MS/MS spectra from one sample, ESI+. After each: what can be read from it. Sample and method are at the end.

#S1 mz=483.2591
BIG PEAKS (>25%): 213.1275 [C15H17O+] 231.1381 [C15H19O2+] 249.1486 [C15H21O3+] 483.2567 [C25H39O9+ (precursor)]
MID-SIZE PEAKS (5-25%): 185.1333 [C14H17+]
SMALL PEAKS (<5%): 145.1011 [C11H13+] 171.1166 173.0957 [C12H13O+] 203.1431 [C14H19O+] 267.1588 [C15H23O4+]
Result: Tentative composition C25H39O9+. tR 373 s.

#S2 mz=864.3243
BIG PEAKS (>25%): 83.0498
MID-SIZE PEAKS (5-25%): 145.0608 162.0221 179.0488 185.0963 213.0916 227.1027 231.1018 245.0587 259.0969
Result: Fragments with one fitting formula: 145.0608 C5H9N2O3+, 83.0498 C5H7O+. tR 371 s.

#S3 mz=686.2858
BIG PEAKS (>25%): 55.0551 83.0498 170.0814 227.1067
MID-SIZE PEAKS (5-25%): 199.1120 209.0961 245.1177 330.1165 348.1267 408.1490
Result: Fragments with one fitting formula: 170.0814 C8H12NO3+, 83.0498 C5H7O+, 55.0551 C4H7+. tR 371 s.

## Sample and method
Organism or sample type: Arnoglossum plantagineum
Mass spectrometer: Orbitrap Fusion
Study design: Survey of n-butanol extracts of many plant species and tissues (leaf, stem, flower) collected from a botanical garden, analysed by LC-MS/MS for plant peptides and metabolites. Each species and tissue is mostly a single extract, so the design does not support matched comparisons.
Material: leaf
Setting: botanical garden, adult live plants
Study: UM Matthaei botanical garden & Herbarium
